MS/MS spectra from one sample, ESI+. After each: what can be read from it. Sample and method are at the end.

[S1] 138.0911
VERY STRONG:
138.0912 [C8H12NO+ (precursor)]
WEAK:
121.1010 123.0675 [C7H9NO+•] 110.0962 [C7H12N+] 110.0599 [C6H8NO+] 93.0697 [C7H9+] 120.0808 [C8H10N+] 89.9243 120.0443 56.9602 136.0752 70.0649 [C4H8N+] 123.0041 95.0491 [C6H7O+] 96.0806 [C6H10N+]
Call: Ion C8H12NO+, likely [M+H]+ of C8H11NO; structure open. Estimated probability 0.92. Observed at 14.7 min.

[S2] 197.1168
VERY STRONG:
179.1065 [C11H15O2+] 197.1173 [C11H17O3+ (precursor)]
STRONG:
151.1116 [C10H15O+] 133.1010 [C10H13+] 135.0803 [C9H11O+] 101.0790 137.0960 [C9H13O+] 161.0959 [C11H13O+] 95.0490 [C6H7O+] 111.0440 [C6H7O2+]
MEDIUM:
135.1169 [C10H15+] 119.0853 [C9H11+] 107.0854 [C8H11+] 69.0698 [C5H9+] 137.0594 [C8H9O2+] 115.0946 100.0757 169.1010
Call: Tentatively Loliolide, CC1(C)CC(O)CC2(C)OC(=O)C=C12 (C11H16O3, [M+H]+). Estimated probability 0.60. Observed at 15.8 min.
Possible structures for C11H16O3 [M+H]+ (probability): Loliolide, CC1(C)CC(O)CC2(C)OC(=O)C=C12 0.60; none of these 0.40

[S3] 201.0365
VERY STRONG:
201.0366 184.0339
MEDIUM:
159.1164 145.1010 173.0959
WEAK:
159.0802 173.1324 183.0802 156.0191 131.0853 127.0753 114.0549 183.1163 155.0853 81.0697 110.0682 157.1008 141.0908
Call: Tentative formulas, best first: C12H9OS+ 0.18. Observed at 15.0 min.

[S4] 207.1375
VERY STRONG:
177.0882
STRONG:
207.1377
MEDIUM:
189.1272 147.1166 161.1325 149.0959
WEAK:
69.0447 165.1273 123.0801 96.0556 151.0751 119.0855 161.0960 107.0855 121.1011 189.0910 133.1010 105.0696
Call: The ion is C13H19O2+. Some main peaks are unassigned, so the spectrum may be mixed. Observed at 15.7 min.

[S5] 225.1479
VERY STRONG:
208.0339 168.9808 225.1480 [C13H21O3+ (precursor)] 137.0088 207.1376 [C13H19O2+]
STRONG:
165.1273 [C11H17O+] 99.0441 [C5H7O2+] 57.0700 [C4H9+] 179.1431 [C12H19O+] 161.1323 [C12H17+] 207.1012 207.0804 167.1062 [C10H15O2+] 121.1010 [C9H13+] 147.1167 [C11H15+] 189.1273 [C13H17O+] 197.0957 183.1171
Call: Best ion formula, uncertain: C13H21O3+. Estimated probability 0.63. Observed at 16.1 min.

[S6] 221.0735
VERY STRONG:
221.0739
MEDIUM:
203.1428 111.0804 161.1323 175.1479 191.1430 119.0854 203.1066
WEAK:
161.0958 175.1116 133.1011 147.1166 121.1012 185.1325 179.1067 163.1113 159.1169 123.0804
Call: Small ions: 133.1011 C10H13+, 121.1012 C9H13+, 119.0854 C9H11+. Observed at 16.2 min.

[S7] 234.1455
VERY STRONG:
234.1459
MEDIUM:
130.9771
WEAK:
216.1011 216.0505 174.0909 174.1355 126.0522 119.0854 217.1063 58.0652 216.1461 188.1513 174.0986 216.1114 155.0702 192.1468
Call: The ion is C12H21NNaO2+. Another ion of the same compound would help confirm this. Observed at 15.0 min.

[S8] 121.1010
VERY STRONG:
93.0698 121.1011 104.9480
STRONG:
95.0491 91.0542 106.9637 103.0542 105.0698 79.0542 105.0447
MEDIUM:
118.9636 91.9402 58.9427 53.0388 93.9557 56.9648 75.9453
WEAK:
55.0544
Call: The ion is C9H13+. Observed at 15.9 min.

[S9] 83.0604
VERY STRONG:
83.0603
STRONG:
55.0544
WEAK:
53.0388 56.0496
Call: Ion C4H7N2+, likely [M+H]+ of C4H6N2; structure open. Observed at 14.5 min.

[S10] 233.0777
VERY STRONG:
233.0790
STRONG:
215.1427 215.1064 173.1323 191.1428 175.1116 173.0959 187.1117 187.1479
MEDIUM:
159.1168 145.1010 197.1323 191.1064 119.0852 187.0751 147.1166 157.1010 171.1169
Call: Ion C11H14NaO4+, likely [M+Na]+ of C11H14O4; structure open. Observed at 14.6 min.

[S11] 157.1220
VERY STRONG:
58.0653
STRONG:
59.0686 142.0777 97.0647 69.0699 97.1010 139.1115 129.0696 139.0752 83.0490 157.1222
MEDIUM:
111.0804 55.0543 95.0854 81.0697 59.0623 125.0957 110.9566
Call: Ion C9H17O2+, likely [M+H]+ of C9H16O2; structure open. Observed at 14.5 min.

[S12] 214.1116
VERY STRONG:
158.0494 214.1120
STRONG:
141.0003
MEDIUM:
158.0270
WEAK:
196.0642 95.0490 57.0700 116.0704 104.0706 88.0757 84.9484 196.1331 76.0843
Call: [M+H]+ of C8H15N5S; a weak lead is CSc1nc(N)nc(NC(C)(C)C)n1 or something close to it. Likely class: Triazines. Estimated probability 0.57. Observed at 15.0 min.
Possible structures for C8H15N5S [M+H]+ (probability): CSc1nc(N)nc(NC(C)(C)C)n1 0.32; none of these 0.68

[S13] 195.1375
VERY STRONG:
195.1379 [C12H19O2+ (precursor)] 89.0597 135.1167 [C10H15+] 163.0388
STRONG:
177.1272 [C12H17O+] 137.0959 [C9H13O+] 149.1324 [C11H17+] 133.0858 119.0855 [C9H11+] 163.0752 159.1167 [C12H15+] 93.0699 [C7H9+] 153.1272 [C10H17O+] 177.0905 107.0855 [C8H11+] 97.0648 [C6H9O+]
MEDIUM:
181.0707 121.1011 [C9H13+]
Call: Ion C12H19O2+, likely [M+H]+ of C12H18O2; structure open. Estimated probability 0.88. Observed at 15.0 min.

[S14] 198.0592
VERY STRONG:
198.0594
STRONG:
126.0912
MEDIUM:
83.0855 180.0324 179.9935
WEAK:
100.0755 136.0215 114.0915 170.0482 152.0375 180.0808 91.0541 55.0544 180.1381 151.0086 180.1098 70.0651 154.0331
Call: Best ion formula, uncertain: C6H13FNO3S+. This scan alone may not settle the call. Observed at 14.6 min.

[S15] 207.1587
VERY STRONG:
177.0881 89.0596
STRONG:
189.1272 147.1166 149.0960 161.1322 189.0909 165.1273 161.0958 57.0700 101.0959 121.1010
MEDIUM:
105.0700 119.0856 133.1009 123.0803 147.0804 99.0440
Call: The ion is C10H23O4+. This scan alone may not settle the call. Observed at 14.7 min.

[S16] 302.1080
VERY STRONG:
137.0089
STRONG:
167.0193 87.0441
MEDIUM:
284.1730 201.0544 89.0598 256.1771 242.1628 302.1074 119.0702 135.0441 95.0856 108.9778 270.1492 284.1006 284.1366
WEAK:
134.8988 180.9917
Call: Small ions: 95.0856 C7H11+, 89.0598 C4H9O2+, 87.0441 C4H7O2+. Observed at 16.0 min.

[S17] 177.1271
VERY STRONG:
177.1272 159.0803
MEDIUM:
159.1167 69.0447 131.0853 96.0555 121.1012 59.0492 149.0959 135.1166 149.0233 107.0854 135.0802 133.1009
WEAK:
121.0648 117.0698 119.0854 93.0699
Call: The ion is C12H17O+. Observed at 15.9 min.

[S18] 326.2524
VERY STRONG:
59.0492 [C3H7O+]
STRONG:
117.0910 [C6H13O2+]
MEDIUM:
253.2154 57.0336 [C3H5O+] 263.1642 113.9005 213.8853 88.1130 57.0701 [C4H9+] 291.1588 120.1257 169.0863 [C9H13O3+] 245.1529 88.0758 64.9327
WEAK:
228.8407
Call: Tentatively PPG (5), CC(O)COC(C)COC(C)COC(C)COC(C)CO (C15H32O6, [M+NH4]+). Estimated probability 0.51. Observed at 15.1 min.
Possible structures for C15H32O6 [M+NH4]+ (probability): PPG (5), CC(O)COC(C)COC(C)COC(C)COC(C)CO 0.51; none of these 0.49

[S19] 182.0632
VERY STRONG:
72.0444 [C3H6NO+]
STRONG:
182.0634 [C9H12NOS+ (precursor)]
WEAK:
122.1045 164.1151 150.0266 84.9597 136.1201 90.9478 88.0217 164.0423 125.9606 104.9634 150.0551 102.9477 122.9743
Call: Ion C9H12NOS+, likely [M+H]+ of C9H11NOS; structure open. Estimated probability 0.75. Observed at 16.1 min.

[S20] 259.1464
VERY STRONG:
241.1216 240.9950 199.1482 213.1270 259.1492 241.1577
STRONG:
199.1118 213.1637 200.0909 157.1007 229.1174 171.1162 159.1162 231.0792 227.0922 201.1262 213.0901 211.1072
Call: Small ions: 171.1162 C13H15+, 159.1162 C12H15+, 157.1007 C12H13+. Observed at 16.0 min.

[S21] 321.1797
VERY STRONG:
168.1017 [C9H14NO2+] 178.0861 [C10H12NO2+] 150.0912 [C9H12NO+]
STRONG:
126.0912 [C7H12NO+] 275.1751 [C16H23N2O2+] 196.0967 [C10H14NO3+] 108.0806 [C7H10N+]
MEDIUM:
303.1696 [C17H23N2O3+] 293.1850 [C16H25N2O3+] 83.0855 [C6H11+] 303.1944 233.1644 [C14H21N2O+] 257.1531 285.1839 303.1547 257.1891
WEAK:
113.0594 243.1370
Call: Ion C17H25N2O4+, likely [M+H]+ of C17H24N2O4; structure open. Estimated probability 0.89. Observed at 15.3 min.

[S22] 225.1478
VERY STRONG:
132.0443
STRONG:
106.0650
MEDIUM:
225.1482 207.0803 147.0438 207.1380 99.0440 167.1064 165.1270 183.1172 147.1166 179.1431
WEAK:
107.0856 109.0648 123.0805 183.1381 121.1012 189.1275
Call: The ion is C13H21O3+. This scan alone may not settle the call. Some main peaks are unassigned, so the spectrum may be mixed. Observed at 15.7 min.

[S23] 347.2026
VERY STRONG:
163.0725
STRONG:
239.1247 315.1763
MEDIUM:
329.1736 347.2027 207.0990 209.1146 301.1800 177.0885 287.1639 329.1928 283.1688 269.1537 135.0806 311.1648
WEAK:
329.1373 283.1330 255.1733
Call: Mass differences fit CH4O to 315.1763. Observed at 14.6 min.

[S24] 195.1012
VERY STRONG:
195.1014 [C11H15O3+ (precursor)]
STRONG:
89.0596
MEDIUM:
135.1167 177.1271 163.0388 177.0907 [C11H13O2+] 133.0858 107.0854 [C8H11+] 163.0751 [C10H11O2+] 149.1322 137.0960 [C9H13O+] 121.1010 [C9H13+]
WEAK:
149.0960 [C10H13O+] 135.0803 [C9H11O+] 181.0710 167.0852 159.1166 139.0752 [C8H11O2+]
Call: Ion C11H15O3+, likely [M+H]+ of C11H14O3; structure open. Estimated probability 0.85. Observed at 16.0 min.

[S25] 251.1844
VERY STRONG:
89.0596 [C4H9O2+]
STRONG:
59.0492 [C3H7O+] 133.0858 [C6H13O3+] 233.1533 101.0961 [C6H13O+] 57.0700 [C4H9+]
MEDIUM:
215.1425 191.1429 98.9841 145.1220 [C8H17O2+] 205.1584 173.1324 233.1165 83.0855 [C6H11+] 187.1476 107.0702 [C4H11O3+] 163.1115 [C11H15O+] 205.1221
Call: [M+H]+ of C12H26O5; a weak lead is Tetraethyleneglycol monobutyl ether, CCCCOCCOCCOCCOCCO or something close to it. Likely class: Organooxygen compounds. Estimated probability 0.55. Observed at 15.0 min.
Possible structures for C12H26O5 [M+H]+ (probability): Tetraethyleneglycol monobutyl ether, CCCCOCCOCCOCCOCCO 0.33; none of these 0.67

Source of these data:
Instrument: Q Exactive HF
Sample metadata: extract: solid-phase extraction (HLB disk), acetonitrile/water 10:90; material: river surface water; setting: river, Luxembourg monitoring; method: LC-HRMS Q Exactive HF, positive mode
Study: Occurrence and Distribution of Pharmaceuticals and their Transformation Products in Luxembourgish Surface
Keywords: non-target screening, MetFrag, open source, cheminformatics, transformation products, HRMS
